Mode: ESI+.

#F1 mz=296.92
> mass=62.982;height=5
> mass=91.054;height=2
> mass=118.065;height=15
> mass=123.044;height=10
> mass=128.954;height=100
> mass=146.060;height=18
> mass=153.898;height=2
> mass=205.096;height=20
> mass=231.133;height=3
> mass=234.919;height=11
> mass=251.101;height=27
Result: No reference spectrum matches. Formula: undetermined. It comes off at 12.7 min.

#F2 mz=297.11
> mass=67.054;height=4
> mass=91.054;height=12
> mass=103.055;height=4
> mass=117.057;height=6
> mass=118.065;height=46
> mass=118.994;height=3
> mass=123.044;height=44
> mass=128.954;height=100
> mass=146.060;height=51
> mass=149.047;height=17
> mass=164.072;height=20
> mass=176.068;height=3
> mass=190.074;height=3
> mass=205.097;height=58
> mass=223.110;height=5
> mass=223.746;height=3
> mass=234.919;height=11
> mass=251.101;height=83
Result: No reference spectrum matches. Formula: undetermined. Fragments with one fitting formula: 123.044 C7H7O2+, 118.065 C8H8N+, 91.054 C7H7+. It comes off at 12.7 min.

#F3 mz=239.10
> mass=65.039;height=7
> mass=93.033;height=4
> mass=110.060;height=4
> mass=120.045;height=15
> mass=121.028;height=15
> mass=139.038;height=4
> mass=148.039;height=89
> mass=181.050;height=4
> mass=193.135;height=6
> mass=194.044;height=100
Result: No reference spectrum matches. Formula: undetermined. Fragments with one fitting formula: 65.039 C5H5+. It comes off at 13.0 min.

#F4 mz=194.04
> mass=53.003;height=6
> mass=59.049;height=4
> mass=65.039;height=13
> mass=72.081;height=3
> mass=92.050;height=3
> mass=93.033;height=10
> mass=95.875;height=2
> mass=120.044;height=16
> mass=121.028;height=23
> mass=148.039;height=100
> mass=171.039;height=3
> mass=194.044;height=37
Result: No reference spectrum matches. Formula: undetermined. Fragments with one fitting formula: 93.033 C6H5O+, 65.039 C5H5+. It comes off at 13.4 min.

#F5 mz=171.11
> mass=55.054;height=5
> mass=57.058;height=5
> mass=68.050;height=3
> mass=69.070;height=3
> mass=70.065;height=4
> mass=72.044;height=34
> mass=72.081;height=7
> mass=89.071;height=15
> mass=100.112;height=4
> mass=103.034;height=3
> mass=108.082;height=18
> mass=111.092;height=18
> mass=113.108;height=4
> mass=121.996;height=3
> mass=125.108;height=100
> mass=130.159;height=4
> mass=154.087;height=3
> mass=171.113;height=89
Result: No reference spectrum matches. Formula: undetermined. Fragments with one fitting formula: 89.071 C3H9N2O+, 72.081 C4H10N+. It comes off at 15.5 min.

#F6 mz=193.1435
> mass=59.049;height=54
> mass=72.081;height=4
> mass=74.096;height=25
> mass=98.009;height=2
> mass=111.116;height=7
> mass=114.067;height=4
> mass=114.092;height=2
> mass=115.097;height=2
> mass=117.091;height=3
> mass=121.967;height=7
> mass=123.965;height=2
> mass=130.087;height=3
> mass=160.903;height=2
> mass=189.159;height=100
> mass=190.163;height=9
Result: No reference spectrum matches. Formula: undetermined. Fragments with one fitting formula: 74.096 C4H12N+, 59.049 C3H7O+. It comes off at 16.4 min.

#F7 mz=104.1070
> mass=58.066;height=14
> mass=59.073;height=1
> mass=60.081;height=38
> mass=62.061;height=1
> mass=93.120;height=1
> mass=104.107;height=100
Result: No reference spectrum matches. Formula: undetermined. Fragments with one fitting formula: 60.081 C3H10N+, 58.066 C3H8N+. It comes off at 16.6 min.

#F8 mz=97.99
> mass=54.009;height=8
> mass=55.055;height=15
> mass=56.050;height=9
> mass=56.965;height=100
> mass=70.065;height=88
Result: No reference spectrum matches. Formula: undetermined. It comes off at 17.1 min.

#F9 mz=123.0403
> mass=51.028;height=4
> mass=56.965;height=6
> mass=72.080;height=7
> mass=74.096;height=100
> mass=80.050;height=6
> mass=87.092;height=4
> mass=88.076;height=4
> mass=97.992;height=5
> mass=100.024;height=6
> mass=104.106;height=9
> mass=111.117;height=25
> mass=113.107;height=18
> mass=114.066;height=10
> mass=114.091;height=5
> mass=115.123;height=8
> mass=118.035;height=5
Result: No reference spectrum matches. Formula: undetermined. It comes off at 17.3 min.

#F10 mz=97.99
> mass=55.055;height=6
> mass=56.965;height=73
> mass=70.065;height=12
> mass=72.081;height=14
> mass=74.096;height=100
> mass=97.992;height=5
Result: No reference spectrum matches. Formula: undetermined. It comes off at 19.2 min.

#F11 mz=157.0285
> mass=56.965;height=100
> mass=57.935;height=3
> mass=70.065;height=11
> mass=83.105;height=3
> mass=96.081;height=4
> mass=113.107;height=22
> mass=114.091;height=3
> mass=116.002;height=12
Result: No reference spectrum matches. Formula: undetermined. It comes off at 20.4 min.

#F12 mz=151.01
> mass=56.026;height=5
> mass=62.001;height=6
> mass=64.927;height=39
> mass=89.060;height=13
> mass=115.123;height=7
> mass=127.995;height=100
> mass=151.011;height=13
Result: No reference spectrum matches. Formula: undetermined. It comes off at 22.9 min.

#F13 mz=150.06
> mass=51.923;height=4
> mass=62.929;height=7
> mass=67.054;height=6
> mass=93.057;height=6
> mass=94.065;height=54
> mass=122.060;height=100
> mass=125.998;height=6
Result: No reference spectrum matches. Formula: undetermined. It comes off at 23.2 min.

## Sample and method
Organism or sample type: Homo sapiens
Instrument: Q Exactive
Study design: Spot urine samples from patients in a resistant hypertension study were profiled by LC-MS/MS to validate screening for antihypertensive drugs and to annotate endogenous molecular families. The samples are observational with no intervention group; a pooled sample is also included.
Sample metadata: extract: chloroform/methanol/water (1:3:1); smoking: NonSmoker; material: urine; clinical group: resistant hypertension patients; method: pHILIC, Q Exactive, positive mode MS/MS
Data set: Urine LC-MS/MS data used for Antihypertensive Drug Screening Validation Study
